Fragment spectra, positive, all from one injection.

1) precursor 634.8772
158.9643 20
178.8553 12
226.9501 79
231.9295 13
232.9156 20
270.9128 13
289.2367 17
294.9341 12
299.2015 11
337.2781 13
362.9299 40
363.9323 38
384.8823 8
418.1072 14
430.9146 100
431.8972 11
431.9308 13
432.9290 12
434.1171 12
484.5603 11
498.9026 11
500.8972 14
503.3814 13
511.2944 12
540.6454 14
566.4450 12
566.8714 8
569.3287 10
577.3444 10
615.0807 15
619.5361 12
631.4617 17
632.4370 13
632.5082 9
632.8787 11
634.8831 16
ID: Reads as inorganic or metal-containing ion. Confidence 0.65. tR 9.1 min.

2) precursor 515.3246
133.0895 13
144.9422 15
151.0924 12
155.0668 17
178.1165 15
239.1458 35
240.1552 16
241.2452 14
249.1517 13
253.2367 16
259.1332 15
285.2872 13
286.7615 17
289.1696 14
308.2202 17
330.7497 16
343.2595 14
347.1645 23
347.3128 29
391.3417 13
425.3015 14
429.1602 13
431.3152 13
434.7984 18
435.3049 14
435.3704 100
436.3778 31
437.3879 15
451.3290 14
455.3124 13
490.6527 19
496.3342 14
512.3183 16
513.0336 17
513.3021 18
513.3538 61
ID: Composition C24H51O9S+; not identified further. A better scan would help confirm this. tR 7.3 min.

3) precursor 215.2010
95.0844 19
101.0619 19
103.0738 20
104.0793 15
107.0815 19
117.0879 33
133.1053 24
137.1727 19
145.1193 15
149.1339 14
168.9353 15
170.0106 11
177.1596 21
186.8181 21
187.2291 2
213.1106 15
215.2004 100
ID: Best ion formula, uncertain: C13H27O2+. A better scan would help confirm this. Some main peaks are unassigned, so the spectrum may be mixed. tR 6.8 min.

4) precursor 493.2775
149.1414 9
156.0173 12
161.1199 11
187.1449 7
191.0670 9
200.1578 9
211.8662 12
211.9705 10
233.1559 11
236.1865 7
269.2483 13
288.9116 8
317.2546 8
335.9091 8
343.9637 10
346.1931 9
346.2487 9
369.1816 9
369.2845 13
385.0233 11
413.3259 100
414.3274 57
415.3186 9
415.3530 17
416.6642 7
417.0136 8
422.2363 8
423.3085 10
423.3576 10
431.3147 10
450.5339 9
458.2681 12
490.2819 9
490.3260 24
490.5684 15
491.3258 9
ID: Best ion formula, uncertain: C22H46NaO8S+. A better scan would help confirm this. Some main peaks are unassigned, so the spectrum may be mixed. tR 7.2 min.

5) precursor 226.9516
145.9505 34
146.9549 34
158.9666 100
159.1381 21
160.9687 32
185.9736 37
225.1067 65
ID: Reads as inorganic or metal-containing ion. Confidence 0.65. tR 8.6 min.

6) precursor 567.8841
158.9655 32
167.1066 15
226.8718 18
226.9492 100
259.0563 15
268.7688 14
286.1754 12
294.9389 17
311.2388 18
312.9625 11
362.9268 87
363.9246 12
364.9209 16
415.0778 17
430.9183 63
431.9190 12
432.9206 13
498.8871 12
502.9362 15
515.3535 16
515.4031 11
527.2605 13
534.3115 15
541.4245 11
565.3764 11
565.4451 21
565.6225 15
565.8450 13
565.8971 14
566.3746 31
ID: Reads as inorganic or metal-containing ion. Confidence 0.65. tR 9.0 min.

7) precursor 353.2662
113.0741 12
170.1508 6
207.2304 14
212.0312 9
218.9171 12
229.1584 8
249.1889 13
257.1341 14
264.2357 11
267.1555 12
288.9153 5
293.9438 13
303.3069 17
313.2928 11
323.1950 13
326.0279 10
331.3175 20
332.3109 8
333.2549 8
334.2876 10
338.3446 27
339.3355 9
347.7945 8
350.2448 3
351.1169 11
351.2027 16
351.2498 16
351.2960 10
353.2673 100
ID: Composition C19H38NaO4+; not identified further. Another ion of the same compound would help confirm this. Some main peaks are unassigned, so the spectrum may be mixed. tR 7.3 min.

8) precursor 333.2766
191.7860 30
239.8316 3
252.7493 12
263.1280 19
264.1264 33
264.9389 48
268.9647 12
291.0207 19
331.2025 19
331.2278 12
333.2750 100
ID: Best ion formula, uncertain: C20H38NaO2+. Another ion of the same compound would help confirm this. Some main peaks are unassigned, so the spectrum may be mixed. tR 9.2 min.

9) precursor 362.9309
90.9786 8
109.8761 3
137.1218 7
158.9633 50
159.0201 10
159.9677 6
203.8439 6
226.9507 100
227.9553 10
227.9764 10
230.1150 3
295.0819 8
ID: Reads as inorganic or metal-containing ion. Confidence 0.80. tR 9.8 min.

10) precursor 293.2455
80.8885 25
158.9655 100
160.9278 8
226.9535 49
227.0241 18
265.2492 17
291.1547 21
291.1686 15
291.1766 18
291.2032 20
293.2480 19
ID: Best ion formula, uncertain: C17H34NaO2+. Another ion of the same compound would help confirm this. Some main peaks are unassigned, so the spectrum may be mixed. tR 8.8 min.

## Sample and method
Sample origin: Homo sapiens
Instrument: maXis
Preparation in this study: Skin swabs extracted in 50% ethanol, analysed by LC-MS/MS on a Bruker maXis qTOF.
Study design: Skin swab samples were collected from 17 facial spots of one volunteer every day for 10 days to map the skin surface chemistry over time. Beauty products used by the subject were also analysed to relate skin molecules to product exposure.
Time: day 10
Material: facial skin swab
Data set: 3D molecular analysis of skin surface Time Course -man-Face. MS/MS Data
